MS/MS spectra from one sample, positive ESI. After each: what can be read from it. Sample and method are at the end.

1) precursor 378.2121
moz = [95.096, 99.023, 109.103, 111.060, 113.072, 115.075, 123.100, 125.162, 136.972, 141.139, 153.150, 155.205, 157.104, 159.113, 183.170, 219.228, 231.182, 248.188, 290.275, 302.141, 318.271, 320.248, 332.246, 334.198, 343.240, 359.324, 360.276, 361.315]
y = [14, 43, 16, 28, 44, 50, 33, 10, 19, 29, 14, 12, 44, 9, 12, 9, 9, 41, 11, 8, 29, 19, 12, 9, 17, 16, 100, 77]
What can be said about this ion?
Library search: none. No formula scored well. By mass alone: 159.113 C7H15N2O2+, 141.139 C8H17N2+, 115.075 C6H11O2+, 113.072 C5H9N2O+. It comes off at 847 s.

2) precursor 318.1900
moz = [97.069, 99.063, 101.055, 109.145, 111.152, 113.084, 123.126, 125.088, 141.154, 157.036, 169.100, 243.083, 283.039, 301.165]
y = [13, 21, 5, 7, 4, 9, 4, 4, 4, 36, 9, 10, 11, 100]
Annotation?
Best ion formula, uncertain: C15H28NO6+. A better scan would help confirm this. It comes off at 862 s.
Peaks: m/z 157.036 C6H7NO4+• | m/z 301.165 C15H25O6+ (NH3 lost)

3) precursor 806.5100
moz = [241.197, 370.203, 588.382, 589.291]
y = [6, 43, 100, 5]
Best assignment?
Best ion formula, uncertain: C48H69N3NaO6+. A better scan would help confirm this. It comes off at 869 s.
Structure candidates for C48H69N3O6 [M+Na]+, most likely first: Irganox 3114, CC(C)(C)c1cc(Cn2c(=O)n(Cc3cc(C(C)(C)C)c(O)c(C(C)(C)C)c3)c(=O)n(Cc3cc(C(C)(C)C)c(O)c(C(C)(C)C)c3)c2=O)cc(C(C)(C)C)c1O: 0.28 | none of these: 0.72
Peaks: m/z 589.291 C37H42NaO5+

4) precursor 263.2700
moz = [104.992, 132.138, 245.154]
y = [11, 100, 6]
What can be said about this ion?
Best ion formula, uncertain: C14H35N2O2+. It comes off at 845 s.
Peaks: m/z 132.138 C7H18NO+

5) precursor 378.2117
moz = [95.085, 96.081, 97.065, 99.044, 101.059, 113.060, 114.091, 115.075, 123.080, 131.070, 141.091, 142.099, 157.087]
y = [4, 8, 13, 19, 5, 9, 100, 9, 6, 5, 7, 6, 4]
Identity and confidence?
Best ion formula, uncertain: C17H32NO8+. It comes off at 855 s.
Peaks: m/z 95.085 C7H11+ | m/z 96.081 C6H10N+ | m/z 97.065 C6H9O+ | m/z 99.044 C5H7O2+ | m/z 101.059 C5H9O2+ | m/z 113.060 C6H9O2+ | m/z 114.091 C6H12NO+ | m/z 115.075 C6H11O2+ | m/z 123.080 C8H11O+ | m/z 131.070 C6H11O3+ | m/z 141.091 C8H13O2+

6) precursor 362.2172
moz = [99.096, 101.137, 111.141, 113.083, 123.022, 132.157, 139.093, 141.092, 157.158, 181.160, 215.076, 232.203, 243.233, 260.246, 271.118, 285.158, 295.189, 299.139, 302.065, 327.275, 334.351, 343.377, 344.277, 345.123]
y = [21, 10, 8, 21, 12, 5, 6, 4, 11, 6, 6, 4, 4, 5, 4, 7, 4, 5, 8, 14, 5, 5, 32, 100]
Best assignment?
The ion is C17H32NO7+. A better scan would help confirm this. It comes off at 851 s.

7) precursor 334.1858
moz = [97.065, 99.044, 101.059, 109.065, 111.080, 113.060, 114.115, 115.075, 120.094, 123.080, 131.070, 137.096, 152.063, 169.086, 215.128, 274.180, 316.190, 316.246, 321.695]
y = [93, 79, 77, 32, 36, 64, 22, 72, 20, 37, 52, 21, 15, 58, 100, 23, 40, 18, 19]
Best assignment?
Best ion formula, uncertain: C15H28NO7+. The call may need more than this one scan. It comes off at 848 s.
Peaks: m/z 97.065 C6H9O+ | m/z 99.044 C5H7O2+ | m/z 101.059 C5H9O2+ | m/z 109.065 C7H9O+ | m/z 111.080 C7H11O+ | m/z 113.060 C6H9O2+ | m/z 115.075 C6H11O2+ | m/z 120.094 C9H12+• | m/z 123.080 C8H11O+ | m/z 131.070 C6H11O3+ | m/z 137.096 C9H13O+ | m/z 169.086 C9H13O3+ | m/z 215.128 C11H19O4+

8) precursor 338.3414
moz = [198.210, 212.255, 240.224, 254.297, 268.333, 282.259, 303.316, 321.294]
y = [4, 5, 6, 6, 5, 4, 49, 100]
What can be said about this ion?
Best ion formula, uncertain: C22H44NO+. A better scan would help confirm this. Much of the strong signal is not assigned to this ion. It comes off at 848 s.

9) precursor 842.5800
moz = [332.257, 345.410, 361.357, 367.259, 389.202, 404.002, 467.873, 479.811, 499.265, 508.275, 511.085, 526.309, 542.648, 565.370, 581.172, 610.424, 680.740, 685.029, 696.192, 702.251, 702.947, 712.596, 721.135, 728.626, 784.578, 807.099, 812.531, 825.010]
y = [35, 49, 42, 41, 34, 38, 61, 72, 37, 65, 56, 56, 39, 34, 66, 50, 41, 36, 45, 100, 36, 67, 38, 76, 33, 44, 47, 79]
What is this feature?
Best ion formula, uncertain: C50H76N5O6+. Another ion of the same compound would help confirm this. It comes off at 876 s.

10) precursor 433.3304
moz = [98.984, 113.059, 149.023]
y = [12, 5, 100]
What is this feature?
Best ion formula, uncertain: C27H45O4+. It comes off at 858 s.
Peaks: m/z 113.059 C6H9O2+ | m/z 149.023 C8H5O3+

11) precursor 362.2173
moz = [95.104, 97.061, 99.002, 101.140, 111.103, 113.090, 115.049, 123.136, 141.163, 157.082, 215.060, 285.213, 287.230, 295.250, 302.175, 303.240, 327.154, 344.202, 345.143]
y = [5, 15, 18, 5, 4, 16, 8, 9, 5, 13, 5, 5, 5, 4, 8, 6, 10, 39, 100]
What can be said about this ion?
The ion is C17H32NO7+. A better scan would help confirm this. It comes off at 883 s.

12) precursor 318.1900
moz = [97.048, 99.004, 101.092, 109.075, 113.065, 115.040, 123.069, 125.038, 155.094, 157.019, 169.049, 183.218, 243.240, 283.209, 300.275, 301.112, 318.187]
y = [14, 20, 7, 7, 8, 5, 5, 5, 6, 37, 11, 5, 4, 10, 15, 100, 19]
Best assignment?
The ion is C15H28NO6+. A better scan would help confirm this. Much of the strong signal is not assigned to this ion. It comes off at 845 s.

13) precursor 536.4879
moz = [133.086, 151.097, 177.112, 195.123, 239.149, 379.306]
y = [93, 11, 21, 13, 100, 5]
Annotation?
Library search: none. No formula scored well. By mass alone: 151.097 C6H15O4+, 133.086 C6H13O3+. Often a marker: 133.086 (polyethylene glycol unit); isomers are possible. It comes off at 852 s.

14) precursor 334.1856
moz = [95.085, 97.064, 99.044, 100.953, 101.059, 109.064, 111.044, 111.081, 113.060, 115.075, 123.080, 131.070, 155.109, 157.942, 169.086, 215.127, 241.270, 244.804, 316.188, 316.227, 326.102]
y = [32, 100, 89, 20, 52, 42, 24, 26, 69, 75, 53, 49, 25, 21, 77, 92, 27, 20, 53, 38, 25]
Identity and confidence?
Best ion formula, uncertain: C15H28NO7+. The call may need more than this one scan. It comes off at 856 s.
Peaks: m/z 95.085 C7H11+ | m/z 97.064 C6H9O+ | m/z 99.044 C5H7O2+ | m/z 101.059 C5H9O2+ | m/z 109.064 C7H9O+ | m/z 111.044 C6H7O2+ | m/z 111.081 C7H11O+ | m/z 113.060 C6H9O2+ | m/z 115.075 C6H11O2+ | m/z 123.080 C8H11O+ | m/z 131.070 C6H11O3+ | m/z 169.086 C9H13O3+ | m/z 215.127 C11H19O4+

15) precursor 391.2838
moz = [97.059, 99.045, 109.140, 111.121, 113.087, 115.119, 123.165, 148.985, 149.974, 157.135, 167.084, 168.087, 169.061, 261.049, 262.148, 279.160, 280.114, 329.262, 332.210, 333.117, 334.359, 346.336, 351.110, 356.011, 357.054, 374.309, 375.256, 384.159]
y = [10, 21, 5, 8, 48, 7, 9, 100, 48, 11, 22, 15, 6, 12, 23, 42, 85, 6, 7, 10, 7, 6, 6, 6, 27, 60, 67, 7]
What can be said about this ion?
Best ion formula, uncertain: C24H39O4+. A better scan would help confirm this. Much of the strong signal is not assigned to this ion. It comes off at 854 s.

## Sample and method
Organism or sample type: Homo sapiens
Mass spectrometer: LTQ Velos ETD
Material: blood plasma
Clinical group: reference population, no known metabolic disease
Method: LC-MS/MS lipidomics positive mode
Project: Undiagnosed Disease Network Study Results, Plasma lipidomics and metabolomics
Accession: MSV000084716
